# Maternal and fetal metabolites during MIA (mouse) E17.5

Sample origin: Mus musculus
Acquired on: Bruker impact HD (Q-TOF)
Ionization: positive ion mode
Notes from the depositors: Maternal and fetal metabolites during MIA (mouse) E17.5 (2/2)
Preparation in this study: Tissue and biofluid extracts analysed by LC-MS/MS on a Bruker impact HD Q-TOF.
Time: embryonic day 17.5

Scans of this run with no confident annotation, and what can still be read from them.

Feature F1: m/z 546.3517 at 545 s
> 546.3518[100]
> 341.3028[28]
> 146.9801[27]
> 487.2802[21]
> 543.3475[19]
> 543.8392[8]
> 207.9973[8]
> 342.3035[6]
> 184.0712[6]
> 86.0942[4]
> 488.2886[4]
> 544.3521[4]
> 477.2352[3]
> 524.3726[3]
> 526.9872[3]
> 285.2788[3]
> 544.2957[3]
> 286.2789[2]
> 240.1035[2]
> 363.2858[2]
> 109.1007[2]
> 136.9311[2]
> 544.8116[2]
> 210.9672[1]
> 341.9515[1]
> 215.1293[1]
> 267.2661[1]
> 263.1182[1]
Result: A weak lead: LPC 18:0, C26H54NO7P, [M+Na]+.

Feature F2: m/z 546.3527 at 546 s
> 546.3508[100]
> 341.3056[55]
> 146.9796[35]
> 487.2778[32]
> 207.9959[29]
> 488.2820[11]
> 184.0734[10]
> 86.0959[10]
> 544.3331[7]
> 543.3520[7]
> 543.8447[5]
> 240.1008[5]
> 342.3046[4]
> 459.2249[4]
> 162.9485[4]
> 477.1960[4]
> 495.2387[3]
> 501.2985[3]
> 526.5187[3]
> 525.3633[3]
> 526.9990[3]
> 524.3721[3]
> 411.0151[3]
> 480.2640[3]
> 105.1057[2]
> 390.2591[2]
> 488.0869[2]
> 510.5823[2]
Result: A weak lead: LPC 18:0, C26H54NO7P, [M+Na]+.
Peaks:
m/z 546.3508 C26H54NNaO7P+ (precursor)
m/z 487.2778 C23H45NaO7P+ (loss of C3H9N)
m/z 341.3056 C24H39N+•
m/z 207.9959 C3H8NNaO6P+
m/z 184.0734 C12H10NO+
m/z 86.0959 C5H12N+

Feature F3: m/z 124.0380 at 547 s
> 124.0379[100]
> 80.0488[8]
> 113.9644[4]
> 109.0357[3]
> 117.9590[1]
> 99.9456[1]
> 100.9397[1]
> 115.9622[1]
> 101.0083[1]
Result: Ion C6H6NO2+, likely [M+H]+ of C6H5NO2; structure open.

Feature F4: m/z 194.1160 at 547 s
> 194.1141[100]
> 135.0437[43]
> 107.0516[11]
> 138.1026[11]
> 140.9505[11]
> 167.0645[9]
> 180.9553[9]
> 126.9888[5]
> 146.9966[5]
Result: Ranked ion formulas (unconfirmed): C11H16NO2+ (score 0.20, explains 37%). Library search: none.

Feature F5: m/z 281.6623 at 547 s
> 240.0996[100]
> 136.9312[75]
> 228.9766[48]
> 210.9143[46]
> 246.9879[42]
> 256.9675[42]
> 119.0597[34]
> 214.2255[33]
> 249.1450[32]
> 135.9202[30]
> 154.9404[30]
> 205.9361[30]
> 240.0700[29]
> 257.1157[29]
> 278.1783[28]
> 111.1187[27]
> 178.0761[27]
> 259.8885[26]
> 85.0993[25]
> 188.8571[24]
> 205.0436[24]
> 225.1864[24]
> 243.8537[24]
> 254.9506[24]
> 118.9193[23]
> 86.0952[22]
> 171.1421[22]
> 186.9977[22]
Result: No formula scored well. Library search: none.

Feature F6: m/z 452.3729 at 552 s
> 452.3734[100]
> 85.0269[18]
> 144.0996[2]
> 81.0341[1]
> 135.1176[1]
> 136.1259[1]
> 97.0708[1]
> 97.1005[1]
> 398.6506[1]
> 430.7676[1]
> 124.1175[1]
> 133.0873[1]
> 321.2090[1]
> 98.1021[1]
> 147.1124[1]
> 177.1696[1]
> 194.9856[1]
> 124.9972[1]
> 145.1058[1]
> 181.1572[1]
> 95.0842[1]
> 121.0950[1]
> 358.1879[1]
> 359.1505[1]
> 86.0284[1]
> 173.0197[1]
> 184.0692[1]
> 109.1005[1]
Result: The ion is C27H50NO4+. A better scan would help confirm this.
Peaks:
m/z 452.3734 C27H50NO4+ (precursor)
m/z 97.1005 C7H13+
m/z 85.0269 C4H5O2+

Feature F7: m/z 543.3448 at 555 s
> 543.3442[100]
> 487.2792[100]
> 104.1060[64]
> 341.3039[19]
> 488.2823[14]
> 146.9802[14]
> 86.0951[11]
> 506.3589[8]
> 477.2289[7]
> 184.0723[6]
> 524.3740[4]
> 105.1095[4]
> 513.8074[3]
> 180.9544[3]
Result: Losses from the precursor: C4H8 to 487.2792. Small ions: 104.1060 C5H14NO+, 86.0951 C5H12N+. No formula scored well. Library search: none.

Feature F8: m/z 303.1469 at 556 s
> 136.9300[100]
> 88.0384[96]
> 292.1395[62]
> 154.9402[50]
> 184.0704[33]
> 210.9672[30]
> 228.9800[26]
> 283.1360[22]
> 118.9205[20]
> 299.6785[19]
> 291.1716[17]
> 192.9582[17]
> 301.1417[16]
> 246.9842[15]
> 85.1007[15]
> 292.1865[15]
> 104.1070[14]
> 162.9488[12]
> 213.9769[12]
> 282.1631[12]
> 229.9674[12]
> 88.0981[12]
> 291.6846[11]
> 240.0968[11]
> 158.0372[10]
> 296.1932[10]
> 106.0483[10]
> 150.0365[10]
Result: Small ions: 106.0483 C3H8NO3+, 104.1070 C5H14NO+, 88.0384 C3H6NO2+, 85.1007 C6H13+. No formula scored well. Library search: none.

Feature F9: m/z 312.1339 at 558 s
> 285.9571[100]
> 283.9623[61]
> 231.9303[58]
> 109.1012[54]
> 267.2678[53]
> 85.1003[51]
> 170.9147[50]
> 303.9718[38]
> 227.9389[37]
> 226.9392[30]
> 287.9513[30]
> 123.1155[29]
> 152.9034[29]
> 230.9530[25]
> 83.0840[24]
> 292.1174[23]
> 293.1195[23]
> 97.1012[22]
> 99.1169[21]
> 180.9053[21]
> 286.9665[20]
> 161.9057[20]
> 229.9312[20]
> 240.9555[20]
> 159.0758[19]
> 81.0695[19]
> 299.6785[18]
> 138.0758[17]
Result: Small ions: 123.1155 C9H15+, 109.1012 C8H13+, 99.1169 C7H15+, 97.1012 C7H13+, 85.1003 C6H13+, 81.0695 C6H9+. No formula scored well. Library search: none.

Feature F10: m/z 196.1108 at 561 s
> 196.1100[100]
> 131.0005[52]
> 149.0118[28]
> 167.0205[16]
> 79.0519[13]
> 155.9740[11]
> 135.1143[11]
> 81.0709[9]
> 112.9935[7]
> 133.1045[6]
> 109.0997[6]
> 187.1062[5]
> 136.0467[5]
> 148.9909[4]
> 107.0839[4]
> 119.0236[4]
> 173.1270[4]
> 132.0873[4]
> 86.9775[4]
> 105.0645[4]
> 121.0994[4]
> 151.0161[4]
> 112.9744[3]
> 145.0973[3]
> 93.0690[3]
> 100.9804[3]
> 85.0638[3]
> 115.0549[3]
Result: Small ions: 105.0645 C3H9N2O2+, 93.0690 C7H9+. No formula scored well. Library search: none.

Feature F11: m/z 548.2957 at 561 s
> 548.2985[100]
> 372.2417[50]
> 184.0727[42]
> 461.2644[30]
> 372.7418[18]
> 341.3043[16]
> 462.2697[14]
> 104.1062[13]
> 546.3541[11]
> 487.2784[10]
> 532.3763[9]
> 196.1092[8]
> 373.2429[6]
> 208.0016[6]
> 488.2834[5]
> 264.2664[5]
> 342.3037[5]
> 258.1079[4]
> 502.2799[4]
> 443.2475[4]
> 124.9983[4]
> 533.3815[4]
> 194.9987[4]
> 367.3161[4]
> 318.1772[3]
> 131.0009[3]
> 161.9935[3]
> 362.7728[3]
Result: Small ions: 104.1062 C5H14NO+. Ranked ion formulas (unconfirmed): C26H47NO9P+ (score 0.23, explains 78%). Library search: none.

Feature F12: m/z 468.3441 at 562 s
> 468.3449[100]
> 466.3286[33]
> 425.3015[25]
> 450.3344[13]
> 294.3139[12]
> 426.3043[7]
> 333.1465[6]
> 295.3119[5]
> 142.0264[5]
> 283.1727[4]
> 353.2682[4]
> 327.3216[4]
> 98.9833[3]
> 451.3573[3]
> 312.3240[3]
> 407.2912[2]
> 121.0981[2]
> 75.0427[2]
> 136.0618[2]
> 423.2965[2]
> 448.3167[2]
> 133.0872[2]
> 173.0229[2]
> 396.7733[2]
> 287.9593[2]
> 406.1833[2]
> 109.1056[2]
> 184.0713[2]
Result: The ion is C23H51NO6P+.

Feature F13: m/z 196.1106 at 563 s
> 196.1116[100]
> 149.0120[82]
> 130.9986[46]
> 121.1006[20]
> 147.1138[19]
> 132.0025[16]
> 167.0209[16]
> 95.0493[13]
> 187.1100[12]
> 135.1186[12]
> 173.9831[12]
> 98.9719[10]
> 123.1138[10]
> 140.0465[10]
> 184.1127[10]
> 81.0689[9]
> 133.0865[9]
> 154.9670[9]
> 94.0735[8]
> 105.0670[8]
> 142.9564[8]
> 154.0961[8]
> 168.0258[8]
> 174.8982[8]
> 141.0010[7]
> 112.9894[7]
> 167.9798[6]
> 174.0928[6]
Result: Losses from the precursor: C4H8 to 140.0465. Small ions: 121.1006 C9H13+, 81.0689 C6H9+. No formula scored well. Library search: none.

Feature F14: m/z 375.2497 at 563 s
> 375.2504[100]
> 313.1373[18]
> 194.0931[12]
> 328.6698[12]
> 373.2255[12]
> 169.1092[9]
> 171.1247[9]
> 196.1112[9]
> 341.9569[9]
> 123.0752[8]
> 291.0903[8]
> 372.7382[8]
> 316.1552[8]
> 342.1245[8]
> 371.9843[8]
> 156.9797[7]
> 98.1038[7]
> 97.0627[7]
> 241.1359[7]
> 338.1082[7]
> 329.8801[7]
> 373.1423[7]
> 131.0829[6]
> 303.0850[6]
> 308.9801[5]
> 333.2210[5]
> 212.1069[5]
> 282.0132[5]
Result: The ion is C21H36NaO4+. Another ion of the same compound would help confirm this.

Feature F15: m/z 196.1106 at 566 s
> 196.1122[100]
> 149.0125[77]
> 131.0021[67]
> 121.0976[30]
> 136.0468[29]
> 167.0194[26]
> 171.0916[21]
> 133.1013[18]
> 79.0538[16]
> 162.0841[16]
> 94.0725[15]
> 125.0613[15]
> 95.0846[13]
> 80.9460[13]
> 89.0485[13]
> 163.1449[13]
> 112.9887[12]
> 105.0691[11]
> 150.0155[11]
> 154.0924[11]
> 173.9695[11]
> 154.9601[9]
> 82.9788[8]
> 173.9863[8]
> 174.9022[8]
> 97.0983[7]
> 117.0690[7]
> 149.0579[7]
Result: Small ions: 133.1013 C10H13+, 117.0690 C9H9+, 105.0691 C8H9+, 95.0846 C7H11+, 79.0538 C6H7+. No formula scored well. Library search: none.

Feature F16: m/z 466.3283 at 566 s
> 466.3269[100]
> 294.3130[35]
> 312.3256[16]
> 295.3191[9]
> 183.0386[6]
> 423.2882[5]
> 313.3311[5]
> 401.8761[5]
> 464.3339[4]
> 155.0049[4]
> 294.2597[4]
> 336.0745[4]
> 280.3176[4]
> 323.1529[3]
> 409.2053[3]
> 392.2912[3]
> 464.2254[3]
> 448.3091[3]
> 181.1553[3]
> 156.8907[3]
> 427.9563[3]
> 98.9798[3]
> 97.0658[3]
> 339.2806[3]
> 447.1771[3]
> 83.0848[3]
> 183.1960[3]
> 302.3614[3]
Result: A weak lead: LPE O-18:1, C23H48NO6P, [M+H]+.
Peaks:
m/z 466.3269 C23H49NO6P+ (precursor)
m/z 392.2912 C20H43NO4P+ (loss of C3H6O2)
m/z 312.3256 C20H42NO+ (loss of C3H7O5P)
m/z 294.3130 C20H40N+ (loss of C3H9O6P)
m/z 83.0848 C6H11+

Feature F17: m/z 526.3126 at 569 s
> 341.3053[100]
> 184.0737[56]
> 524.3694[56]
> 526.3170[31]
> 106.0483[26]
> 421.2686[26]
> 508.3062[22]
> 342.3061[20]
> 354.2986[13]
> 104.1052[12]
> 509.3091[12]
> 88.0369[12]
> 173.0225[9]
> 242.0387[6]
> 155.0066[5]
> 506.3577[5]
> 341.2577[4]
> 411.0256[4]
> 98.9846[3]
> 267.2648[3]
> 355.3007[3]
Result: The ion is C24H49NO9P+. A better scan would help confirm this.

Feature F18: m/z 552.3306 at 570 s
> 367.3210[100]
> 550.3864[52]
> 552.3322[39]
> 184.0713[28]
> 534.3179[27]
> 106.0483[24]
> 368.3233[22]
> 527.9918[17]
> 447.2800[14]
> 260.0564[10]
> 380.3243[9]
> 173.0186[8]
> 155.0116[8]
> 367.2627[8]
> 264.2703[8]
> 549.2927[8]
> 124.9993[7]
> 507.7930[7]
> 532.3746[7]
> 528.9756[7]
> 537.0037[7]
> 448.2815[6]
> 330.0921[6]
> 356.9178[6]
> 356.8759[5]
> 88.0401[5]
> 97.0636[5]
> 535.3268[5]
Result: Best ion formula, uncertain: C26H51NO9P+. A better scan would help confirm this.

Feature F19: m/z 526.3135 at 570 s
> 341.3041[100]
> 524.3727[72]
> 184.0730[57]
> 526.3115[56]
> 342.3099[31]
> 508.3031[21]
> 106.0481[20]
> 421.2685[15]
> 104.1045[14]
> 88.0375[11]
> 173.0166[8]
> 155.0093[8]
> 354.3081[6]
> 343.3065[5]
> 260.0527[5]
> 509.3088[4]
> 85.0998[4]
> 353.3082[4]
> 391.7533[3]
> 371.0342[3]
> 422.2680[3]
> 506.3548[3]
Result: Probably LPS 18:0, C24H48NO9P, as [M+H]+.
Peaks:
m/z 526.3115 C24H49NO9P+ (precursor)
m/z 508.3031 C24H47NO8P+ (loss of H2O)
m/z 421.2685 C21H42O6P+ (loss of C3H7NO3)
m/z 341.3041 C21H41O3+ (loss of C3H8NO6P)
m/z 184.0730 C5H15NO4P+
m/z 155.0093 C3H8O5P+
